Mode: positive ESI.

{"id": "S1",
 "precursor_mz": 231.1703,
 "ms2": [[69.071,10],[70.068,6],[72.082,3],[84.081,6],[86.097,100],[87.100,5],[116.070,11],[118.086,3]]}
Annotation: Tentatively H-Ile-Val-OH, CCC(C)C(N)C(=O)NC(C(=O)O)C(C)C or a related isomer (C11H22N2O3, [M+H]+). Likely class: Carboxylic acids and derivatives. Estimated probability 0.58. Retention 46 s.
Ranked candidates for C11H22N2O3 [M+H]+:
11% H-Ile-Val-OH, CCC(C)C(N)C(=O)NC(C(=O)O)C(C)C
9% Leucylvaline, CC(C)CC(N)C(=O)NC(C(=O)O)C(C)C
80% something else
Annotated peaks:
m/z 69.071 C5H9+
m/z 84.081 C5H10N+
m/z 86.097 C5H12N+
m/z 116.070 C5H10NO2+

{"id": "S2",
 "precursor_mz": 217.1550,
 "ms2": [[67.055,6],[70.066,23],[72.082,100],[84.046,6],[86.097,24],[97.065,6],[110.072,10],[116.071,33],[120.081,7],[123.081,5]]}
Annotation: Likely formula C10H20N2O3 ([M+H]+, ion C10H21N2O3+). Likely class: Carboxylic acids and derivatives. This scan alone may not settle the call. Estimated probability 0.90. Retention 29 s.
Annotated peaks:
m/z 67.055 C5H7+
m/z 70.066 C4H8N+
m/z 72.082 C4H10N+
m/z 86.097 C5H12N+
m/z 97.065 C6H9O+
m/z 116.071 C5H10NO2+
m/z 120.081 C8H10N+
m/z 123.081 C8H11O+

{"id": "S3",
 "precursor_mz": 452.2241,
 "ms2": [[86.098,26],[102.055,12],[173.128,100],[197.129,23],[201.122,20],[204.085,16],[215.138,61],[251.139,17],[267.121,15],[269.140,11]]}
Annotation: By mass alone: 102.055 C4H8NO2+. No formula scored well. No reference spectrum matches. Retention 45 s.

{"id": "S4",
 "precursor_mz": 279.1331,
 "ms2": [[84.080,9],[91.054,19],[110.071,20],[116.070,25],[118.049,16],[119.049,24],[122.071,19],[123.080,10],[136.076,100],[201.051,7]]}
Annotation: Likely formula C14H18N2O4 ([M+H]+, ion C14H19N2O4+). Estimated probability 0.80. Retention 44 s.
Annotated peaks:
m/z 84.080 C5H10N+
m/z 91.054 C7H7+
m/z 116.070 C5H10NO2+
m/z 118.049 C4H8NO3+
m/z 119.049 C8H7O+
m/z 123.080 C8H11O+
m/z 136.076 C8H10NO+

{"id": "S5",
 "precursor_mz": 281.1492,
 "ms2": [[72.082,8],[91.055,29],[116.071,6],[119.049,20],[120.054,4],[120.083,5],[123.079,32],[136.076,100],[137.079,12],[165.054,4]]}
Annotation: Tentatively Tyrosyl-Valine, CC(C)C(NC(=O)C(N)Cc1ccc(O)cc1)C(=O)O or a related isomer (C14H20N2O4, [M+H]+). Estimated probability 0.52. Retention 39 s.
Ranked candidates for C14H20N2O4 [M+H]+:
52% Tyrosyl-Valine, CC(C)C(NC(=O)C(N)Cc1ccc(O)cc1)C(=O)O
4% Val-Tyr, CC(C)C(N)C(=O)NC(Cc1ccc(O)cc1)C(=O)O
44% something else
Annotated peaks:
m/z 72.082 C4H10N+
m/z 91.055 C7H7+
m/z 116.071 C5H10NO2+
m/z 119.049 C8H7O+
m/z 136.076 C8H10NO+
m/z 165.054 C9H9O3+

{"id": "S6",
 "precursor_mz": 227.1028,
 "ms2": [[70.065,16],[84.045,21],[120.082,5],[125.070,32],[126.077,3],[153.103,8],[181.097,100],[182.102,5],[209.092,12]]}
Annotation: Tentatively Cyclo(Pro-Glu), O=C(O)CCC1NC(=O)C2CCCN2C1=O or a related isomer (C10H14N2O4, [M+H]+). Estimated probability 0.53. Retention 32 s.
Ranked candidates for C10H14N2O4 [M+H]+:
53% Cyclo(Pro-Glu), O=C(O)CCC1NC(=O)C2CCCN2C1=O
4% CC(C(=O)O)N1CC(=O)N2CCCC2C1=O
43% something else
Annotated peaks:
m/z 70.065 C4H8N+
m/z 84.045 C4H6NO+
m/z 120.082 C8H10N+
m/z 125.070 C6H9N2O+
m/z 153.103 C8H13N2O+
m/z 181.097 C9H13N2O2+
m/z 209.092 C10H13N2O3+

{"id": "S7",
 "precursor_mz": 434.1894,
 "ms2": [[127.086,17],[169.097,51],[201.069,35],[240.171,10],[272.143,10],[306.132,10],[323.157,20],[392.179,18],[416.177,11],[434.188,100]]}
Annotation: Likely formula C17H31N5O4S2 ([M+H]+, ion C17H32N5O4S2+). Likely class: Carboxylic acids and derivatives. Estimated probability 0.84. Retention 24 s.
Annotated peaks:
m/z 127.086 C6H11N2O+
m/z 169.097 C8H13N2O2+
m/z 240.171 C12H22N3O2+
m/z 272.143 C12H22N3O2S+
m/z 306.132 C12H24N3O2S2+
m/z 323.157 C12H27N4O2S2+
m/z 392.179 C15H30N5O3S2+
m/z 416.177 C17H30N5O3S2+
m/z 434.188 precursor

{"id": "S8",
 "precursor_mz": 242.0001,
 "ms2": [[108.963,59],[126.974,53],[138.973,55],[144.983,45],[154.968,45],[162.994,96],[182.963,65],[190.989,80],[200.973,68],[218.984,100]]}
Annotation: Reads as inorganic or metal-containing ion. Estimated probability 0.80. Retention 14 s.

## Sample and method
Species: Homo sapiens
MS platform: maXis
Study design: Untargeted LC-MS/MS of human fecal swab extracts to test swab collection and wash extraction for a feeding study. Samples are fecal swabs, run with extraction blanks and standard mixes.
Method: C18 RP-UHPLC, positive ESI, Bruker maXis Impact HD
Material: feces (swab extract)
Extract: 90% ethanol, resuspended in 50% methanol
Data set: feeding study
Repository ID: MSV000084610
